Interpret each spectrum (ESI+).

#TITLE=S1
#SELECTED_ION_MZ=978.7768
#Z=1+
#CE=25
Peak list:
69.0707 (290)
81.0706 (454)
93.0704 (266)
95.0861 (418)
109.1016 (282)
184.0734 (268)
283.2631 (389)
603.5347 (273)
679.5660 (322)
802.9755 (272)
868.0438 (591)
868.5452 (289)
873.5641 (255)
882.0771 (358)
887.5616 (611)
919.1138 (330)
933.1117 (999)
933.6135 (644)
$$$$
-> Low-mass fragments fit 109.1016 C8H13+, 95.0861 C7H11+, 93.0704 C7H9+, 81.0706 C6H9+, 69.0707 C5H9+.

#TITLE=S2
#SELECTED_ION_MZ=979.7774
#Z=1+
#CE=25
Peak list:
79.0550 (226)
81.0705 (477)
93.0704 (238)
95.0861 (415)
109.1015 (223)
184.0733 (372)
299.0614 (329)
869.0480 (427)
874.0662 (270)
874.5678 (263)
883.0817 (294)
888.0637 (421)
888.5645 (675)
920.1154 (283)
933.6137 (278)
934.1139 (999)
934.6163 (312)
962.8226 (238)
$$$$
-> Low-mass fragments fit 109.1015 C8H13+, 95.0861 C7H11+, 93.0704 C7H9+, 81.0705 C6H9+, 79.0550 C6H7+.

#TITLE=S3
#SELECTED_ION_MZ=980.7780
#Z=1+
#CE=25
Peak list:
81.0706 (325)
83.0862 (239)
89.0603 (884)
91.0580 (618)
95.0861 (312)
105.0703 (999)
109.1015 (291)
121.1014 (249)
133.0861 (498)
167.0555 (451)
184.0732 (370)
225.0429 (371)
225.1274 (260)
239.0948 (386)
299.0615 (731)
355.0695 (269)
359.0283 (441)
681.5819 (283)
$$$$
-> Low-mass fragments fit 109.1015 C8H13+, 105.0703 C8H9+, 95.0861 C7H11+, 89.0603 C4H9O2+, 83.0862 C6H11+, 81.0706 C6H9+.

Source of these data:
Organism or sample type: Mus musculus
Instrument: Thermo Q Exactive Plus Orbitrap
Preparation in this study: Liver homogenized in water, extracted with CHCl3/MeOH with internal standards, phase separation with ammonium acetate; direct infusion ESI positive on Q Exactive Plus, LipidXplorer quantification.
This injection: dose: 100 mg/kg body weight weekly; time: 12 weeks; treatment: 500 nm polystyrene microplastic; material: liver; chromatography: None (Direct infusion)
Study: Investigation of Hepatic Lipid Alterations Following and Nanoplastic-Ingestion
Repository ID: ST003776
